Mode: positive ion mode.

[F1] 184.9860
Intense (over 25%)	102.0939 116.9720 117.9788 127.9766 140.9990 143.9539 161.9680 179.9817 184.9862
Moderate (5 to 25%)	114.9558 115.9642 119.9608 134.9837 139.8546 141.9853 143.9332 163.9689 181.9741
Likely inorganic or metal-containing ion. RT 863 s.

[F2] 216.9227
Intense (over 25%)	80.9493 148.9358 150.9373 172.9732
Likely inorganic or metal-containing ion. RT 867 s.

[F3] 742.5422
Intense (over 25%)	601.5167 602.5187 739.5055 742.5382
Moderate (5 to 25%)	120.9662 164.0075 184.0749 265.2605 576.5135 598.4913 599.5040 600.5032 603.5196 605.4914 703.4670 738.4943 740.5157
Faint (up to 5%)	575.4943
Composition C41H77NO8P+; not identified further. This scan alone may not settle the call. RT 875 s.

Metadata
Organism or sample type: Mus musculus
Acquired on: maXis
Study design: Metabolomics of a mouse model of autism induced by maternal immune stimulation (poly I:C) in pregnant mice, with offspring or dams carrying or not Streptococcus colonization. Many tissues and biofluids (feces, brain, liver, placenta, intestine, serum, urine) were sampled.
Material: fetal intestine
Treatment: saline, Streptococcus
Data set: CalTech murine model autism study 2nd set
